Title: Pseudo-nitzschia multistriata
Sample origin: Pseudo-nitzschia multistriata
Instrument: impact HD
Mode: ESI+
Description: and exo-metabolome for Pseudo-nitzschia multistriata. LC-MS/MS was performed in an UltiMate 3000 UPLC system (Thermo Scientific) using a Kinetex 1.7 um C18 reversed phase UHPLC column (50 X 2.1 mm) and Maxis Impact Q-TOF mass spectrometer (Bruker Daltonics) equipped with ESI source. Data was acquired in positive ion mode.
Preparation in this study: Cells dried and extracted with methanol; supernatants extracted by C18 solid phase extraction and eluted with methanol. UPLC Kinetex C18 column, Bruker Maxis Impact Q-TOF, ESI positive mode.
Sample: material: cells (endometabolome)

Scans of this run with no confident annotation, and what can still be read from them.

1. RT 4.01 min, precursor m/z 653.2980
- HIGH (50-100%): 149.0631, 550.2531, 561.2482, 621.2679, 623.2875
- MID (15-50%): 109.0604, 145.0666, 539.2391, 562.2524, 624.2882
Likely formula C37H40N4O7 ([M+H]+, ion C37H41N4O7+). This scan alone may not settle the call.
Chance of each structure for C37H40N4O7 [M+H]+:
- C=Cc1c(C)c2cc3nc(c4c5nc(cc6[nH]c(cc1[nH]2)c(C)c6CC)C(C)=C5C(=O)OC4(OC)C(=O)OC)C(CCC(=O)OC)C3C: 7%
- C=Cc1c(C)c2cc3nc(c(C(=O)C(=O)OC)c4nc(cc5[nH]c(cc1[nH]2)c(C)c5CC)C(C)=C4C(=O)OC)C(CCC(=O)OC)C3C (in silico): 3%
- something else: 90%
Assigned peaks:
- 623.2875 C36H39N4O6+ (CH2O lost)
- 561.2482 C34H33N4O4+ (C3H8O3 lost)
- 550.2531 C30H36N3O7+ (C7H5N lost)
- 109.0604 C2H9N2O3+

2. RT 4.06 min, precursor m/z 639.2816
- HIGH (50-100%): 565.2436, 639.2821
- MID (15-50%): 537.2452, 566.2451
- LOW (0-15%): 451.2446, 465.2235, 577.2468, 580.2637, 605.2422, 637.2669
Ion formula probably C36H39N4O7+.

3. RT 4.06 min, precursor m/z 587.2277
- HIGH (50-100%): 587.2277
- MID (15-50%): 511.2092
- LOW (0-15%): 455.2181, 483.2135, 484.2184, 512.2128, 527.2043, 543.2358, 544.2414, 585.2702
Neutral losses: CO2 to 543.2358, C2H4O2 to 527.2043. Candidate ion formulas, none certain: C26H39N2O11S+ 0.10.

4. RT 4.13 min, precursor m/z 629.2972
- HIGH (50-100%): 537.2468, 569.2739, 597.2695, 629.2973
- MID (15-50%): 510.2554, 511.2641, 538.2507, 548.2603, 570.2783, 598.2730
Neutral losses: CH4O to 597.2695, C2H4O2 to 569.2739.

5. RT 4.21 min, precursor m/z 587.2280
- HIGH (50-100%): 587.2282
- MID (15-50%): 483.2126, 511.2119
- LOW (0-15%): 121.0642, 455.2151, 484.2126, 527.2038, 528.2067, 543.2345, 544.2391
Unknown.

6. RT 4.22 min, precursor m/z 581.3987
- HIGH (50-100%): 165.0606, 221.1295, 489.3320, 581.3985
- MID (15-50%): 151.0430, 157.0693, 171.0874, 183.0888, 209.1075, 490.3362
Low-mass fragments fit 171.0874 C6H11N4O2+.

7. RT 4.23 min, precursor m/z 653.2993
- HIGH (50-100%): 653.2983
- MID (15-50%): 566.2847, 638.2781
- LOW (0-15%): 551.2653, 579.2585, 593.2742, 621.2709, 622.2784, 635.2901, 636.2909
Ion formula probably C37H41N4O7+.

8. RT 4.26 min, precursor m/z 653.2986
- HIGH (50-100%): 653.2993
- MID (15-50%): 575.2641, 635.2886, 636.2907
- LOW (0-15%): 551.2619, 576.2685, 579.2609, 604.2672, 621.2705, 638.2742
Likely formula C37H40N4O7 ([M+H]+, ion C37H41N4O7+). Likely class: Tetrapyrroles and derivatives.
Assigned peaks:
- 653.2993 precursor
- 638.2742 C36H38N4O7+•
- 635.2886 C37H39N4O6+ (H2O lost)
- 621.2705 C36H37N4O6+ (CH4O lost)
- 604.2672 C36H36N4O5+•
- 579.2609 C34H35N4O5+ (C3H6O2 lost)
- 575.2641 C35H35N4O4+ (C2H6O3 lost)
- 551.2619 C30H37N3O7+•

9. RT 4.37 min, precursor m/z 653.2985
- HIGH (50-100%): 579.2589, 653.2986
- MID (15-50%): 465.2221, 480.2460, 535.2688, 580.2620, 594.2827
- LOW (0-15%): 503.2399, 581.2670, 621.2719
Likely formula C37H40N4O7 ([M+H]+, ion C37H41N4O7+).
Chance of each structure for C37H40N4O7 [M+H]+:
- C=Cc1c2[nH]c(c1C)C=C1N=C(C(=C(O)C(=O)OC)C3=NC(=CC4=NC(=C2)C(C)=C4CC)C(C)=C3C(=O)OC)C(CCC(=O)OC)C1C: 13%
- something else: 87%
Assigned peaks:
- 653.2986 precursor
- 621.2719 C36H37N4O6+ (CH4O lost)
- 594.2827 C35H38N4O5+•
- 579.2589 C34H35N4O5+ (C3H6O2 lost)
- 465.2221 C35H29O+ (C2H12N4O6 lost)

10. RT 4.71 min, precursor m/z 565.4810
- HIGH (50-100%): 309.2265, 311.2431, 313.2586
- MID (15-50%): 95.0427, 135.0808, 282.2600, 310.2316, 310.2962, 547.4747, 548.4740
Low-mass fragments fit 135.0808 C9H11O+.

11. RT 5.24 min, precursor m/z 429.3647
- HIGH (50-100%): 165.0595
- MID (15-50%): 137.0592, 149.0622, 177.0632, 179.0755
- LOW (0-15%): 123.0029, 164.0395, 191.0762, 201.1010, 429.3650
Not annotated.

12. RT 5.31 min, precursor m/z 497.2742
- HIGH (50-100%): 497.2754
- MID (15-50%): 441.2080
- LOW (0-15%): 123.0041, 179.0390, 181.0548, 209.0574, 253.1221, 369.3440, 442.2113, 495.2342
No annotation.

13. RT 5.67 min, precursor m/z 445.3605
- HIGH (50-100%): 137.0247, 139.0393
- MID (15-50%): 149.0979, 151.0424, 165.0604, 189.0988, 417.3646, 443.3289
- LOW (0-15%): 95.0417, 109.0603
Neutral losses: CO to 417.3646. Low-mass fragments fit 139.0393 C7H7O3+.

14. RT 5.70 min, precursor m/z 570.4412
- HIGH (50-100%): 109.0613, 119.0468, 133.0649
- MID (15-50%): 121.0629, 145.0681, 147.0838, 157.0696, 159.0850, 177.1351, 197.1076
Unknown.

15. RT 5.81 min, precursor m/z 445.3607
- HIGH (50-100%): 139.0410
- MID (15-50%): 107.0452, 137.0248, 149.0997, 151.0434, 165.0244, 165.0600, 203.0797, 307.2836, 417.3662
Unassigned.

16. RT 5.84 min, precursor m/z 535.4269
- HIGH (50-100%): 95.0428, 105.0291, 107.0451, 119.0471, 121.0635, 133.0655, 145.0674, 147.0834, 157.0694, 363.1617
Unassigned.

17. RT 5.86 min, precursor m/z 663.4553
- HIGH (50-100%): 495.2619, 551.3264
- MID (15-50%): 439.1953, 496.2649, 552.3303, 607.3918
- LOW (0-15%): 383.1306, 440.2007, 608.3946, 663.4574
Ion formula probably C42H64O4P+. This spectrum alone may not be enough to confirm it.

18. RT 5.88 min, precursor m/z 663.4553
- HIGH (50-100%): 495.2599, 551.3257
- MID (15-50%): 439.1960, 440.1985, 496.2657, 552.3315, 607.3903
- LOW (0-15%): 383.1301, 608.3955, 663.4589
Ion formula probably C42H64O4P+. This spectrum alone may not be enough to confirm it. Some main peaks are unassigned, so the spectrum may be mixed.

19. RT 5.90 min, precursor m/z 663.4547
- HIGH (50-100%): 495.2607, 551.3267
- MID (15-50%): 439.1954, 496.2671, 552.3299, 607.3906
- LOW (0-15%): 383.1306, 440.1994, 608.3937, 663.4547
Ion formula probably C42H64O4P+. This spectrum alone may not be enough to confirm it. Some main peaks are unassigned, so the spectrum may be mixed.

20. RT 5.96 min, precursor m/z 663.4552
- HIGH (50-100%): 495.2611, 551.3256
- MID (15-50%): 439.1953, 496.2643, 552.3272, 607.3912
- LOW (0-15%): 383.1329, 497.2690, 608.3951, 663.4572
Ion formula probably C42H64O4P+. This spectrum alone may not be enough to confirm it.

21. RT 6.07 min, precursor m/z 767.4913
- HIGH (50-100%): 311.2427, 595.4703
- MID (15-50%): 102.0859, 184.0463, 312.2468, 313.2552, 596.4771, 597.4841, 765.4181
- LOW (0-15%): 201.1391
Ion formula probably C42H72O10P+.

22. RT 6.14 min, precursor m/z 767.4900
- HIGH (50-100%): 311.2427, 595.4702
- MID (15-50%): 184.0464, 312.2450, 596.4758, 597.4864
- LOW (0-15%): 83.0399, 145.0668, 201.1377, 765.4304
Ion formula probably C42H72O10P+.

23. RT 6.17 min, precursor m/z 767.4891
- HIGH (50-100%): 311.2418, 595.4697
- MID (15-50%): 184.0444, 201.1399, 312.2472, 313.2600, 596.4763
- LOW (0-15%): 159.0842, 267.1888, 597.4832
Ion formula probably C42H72O10P+.

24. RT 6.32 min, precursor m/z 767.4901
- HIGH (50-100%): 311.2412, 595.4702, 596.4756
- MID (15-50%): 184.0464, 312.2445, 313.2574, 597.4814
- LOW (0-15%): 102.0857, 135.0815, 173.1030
Ion formula probably C42H72O10P+.

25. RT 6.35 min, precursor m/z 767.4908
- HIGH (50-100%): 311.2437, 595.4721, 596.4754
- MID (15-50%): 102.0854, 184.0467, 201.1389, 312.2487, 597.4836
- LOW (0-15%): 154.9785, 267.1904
Ion formula probably C42H72O10P+.

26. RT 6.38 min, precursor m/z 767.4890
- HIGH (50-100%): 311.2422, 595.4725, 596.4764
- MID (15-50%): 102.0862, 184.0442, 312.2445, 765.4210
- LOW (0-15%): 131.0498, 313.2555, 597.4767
Ion formula probably C42H72O10P+.

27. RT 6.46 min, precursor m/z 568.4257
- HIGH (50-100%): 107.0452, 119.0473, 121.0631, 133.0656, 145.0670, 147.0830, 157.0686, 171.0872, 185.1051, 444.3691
Low-mass fragments fit 171.0872 C6H11N4O2+.

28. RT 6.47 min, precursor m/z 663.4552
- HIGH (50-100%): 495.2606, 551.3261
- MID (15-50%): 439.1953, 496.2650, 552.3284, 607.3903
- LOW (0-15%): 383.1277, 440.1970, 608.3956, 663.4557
Ion formula probably C42H64O4P+. This spectrum alone may not be enough to confirm it. Some main peaks are unassigned, so the spectrum may be mixed.

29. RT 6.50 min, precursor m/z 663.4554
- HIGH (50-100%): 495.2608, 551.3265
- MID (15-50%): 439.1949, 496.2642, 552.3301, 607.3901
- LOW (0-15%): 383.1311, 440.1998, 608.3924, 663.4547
Ion formula probably C42H64O4P+. This spectrum alone may not be enough to confirm it. Some main peaks are unassigned, so the spectrum may be mixed.

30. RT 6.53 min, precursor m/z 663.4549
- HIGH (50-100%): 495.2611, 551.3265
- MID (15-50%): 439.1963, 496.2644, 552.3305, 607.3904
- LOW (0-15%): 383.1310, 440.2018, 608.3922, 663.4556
Ion formula probably C42H64O4P+. This spectrum alone may not be enough to confirm it.
